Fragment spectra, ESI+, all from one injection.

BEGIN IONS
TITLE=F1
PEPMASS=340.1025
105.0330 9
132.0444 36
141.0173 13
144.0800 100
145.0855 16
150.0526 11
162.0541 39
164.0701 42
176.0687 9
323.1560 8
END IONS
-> Losses from the precursor: C6H8O6 to 164.0701. By mass alone: 144.0800 C10H10N+. No confident formula. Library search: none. tR 1.4 min.

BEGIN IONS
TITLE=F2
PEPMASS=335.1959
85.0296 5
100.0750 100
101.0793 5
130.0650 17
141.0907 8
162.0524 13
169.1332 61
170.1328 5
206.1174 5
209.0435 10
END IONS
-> Likely formula C18H26N2O4 ([M+H]+, ion C18H27N2O4+). tR 2.4 min.
Peak formulas, by exact mass: 206.1174 = C12H16NO2+ (loss of C6H11NO2) | 169.1332 = C9H17N2O+ (loss of C9H10O3) | 141.0907 = C8H13O2+ (loss of C10H14N2O2) | 130.0650 = C9H8N+ | 100.0750 = C5H10NO+

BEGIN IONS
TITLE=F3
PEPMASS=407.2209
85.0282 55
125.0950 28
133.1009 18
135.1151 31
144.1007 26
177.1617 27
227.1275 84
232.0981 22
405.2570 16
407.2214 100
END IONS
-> By mass alone: 133.1009 C10H13+, 85.0282 C4H5O2+. No confident formula. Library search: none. tR 2.7 min.

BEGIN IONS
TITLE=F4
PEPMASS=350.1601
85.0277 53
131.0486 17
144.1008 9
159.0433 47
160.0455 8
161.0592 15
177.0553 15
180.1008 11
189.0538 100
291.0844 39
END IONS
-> Likely formula C18H23NO6 ([M+H]+, ion C18H24NO6+). tR 3.5 min.
Peak formulas, by exact mass: 291.0844 = C15H15O6+ (loss of C3H9N) | 189.0538 = C11H9O3+ (loss of C7H15NO3) | 180.1008 = C10H14NO2+ (loss of C8H10O4) | 177.0553 = C13H7N+• | 161.0592 = C10H9O2+ (loss of C8H15NO4) | 159.0433 = C10H7O2+ (loss of C8H17NO4) | 144.1008 = C7H14NO2+ | 131.0486 = C9H7O+ | 85.0277 = C4H5O2+

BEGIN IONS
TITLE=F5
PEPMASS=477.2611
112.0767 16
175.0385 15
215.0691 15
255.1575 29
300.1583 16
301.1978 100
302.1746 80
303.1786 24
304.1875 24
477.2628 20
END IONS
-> No confident formula. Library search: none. tR 4.3 min.

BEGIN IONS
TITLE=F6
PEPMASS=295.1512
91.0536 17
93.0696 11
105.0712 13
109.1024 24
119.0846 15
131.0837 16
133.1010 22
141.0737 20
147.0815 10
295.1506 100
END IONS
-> Likely formula C14H24O5 ([M+Na]+, ion C14H24NaO5+). This ion alone may not settle the call. tR 4.4 min.
Peak formulas, by exact mass: 295.1506 = C14H24NaO5+ (precursor) | 133.1010 = C10H13+ (loss of C4H11NaO5) | 119.0846 = C9H11+ (loss of C5H13NaO5) | 93.0696 = C7H9+ | 91.0536 = C7H7+

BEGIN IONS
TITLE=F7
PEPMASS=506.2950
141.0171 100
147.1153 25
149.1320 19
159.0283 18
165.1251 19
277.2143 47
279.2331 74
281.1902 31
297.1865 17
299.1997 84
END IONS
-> Likely formula C24H40O10 ([M+NH4]+, ion C24H44NO10+). tR 4.9 min.

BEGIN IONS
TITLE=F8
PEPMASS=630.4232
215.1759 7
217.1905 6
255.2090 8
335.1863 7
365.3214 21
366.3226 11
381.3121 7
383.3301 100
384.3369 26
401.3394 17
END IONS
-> Likely formula C33H56O10 ([M+NH4]+, ion C33H60NO10+). Much of the strong signal is not assigned to this ion. tR 5.3 min.

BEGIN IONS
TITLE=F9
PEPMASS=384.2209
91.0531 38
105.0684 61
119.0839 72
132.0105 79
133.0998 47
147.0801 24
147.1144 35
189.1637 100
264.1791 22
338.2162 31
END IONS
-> Likely formula C20H33NO4S ([M+H]+, ion C20H34NO4S+). tR 5.4 min.
Peak formulas, by exact mass: 189.1637 = C14H21+ (loss of C6H13NO4S) | 147.0801 = C10H11O+ | 133.0998 = C10H13+ | 132.0105 = C4H6NO2S+ | 119.0839 = C9H11+ | 105.0684 = C8H9+ | 91.0531 = C7H7+

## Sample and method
Organism: Homo sapiens
Acquired on: maXis
Treatment: storage in freezer for 3 months
Material: urine
Study: Urine Storage Study 5.16.22
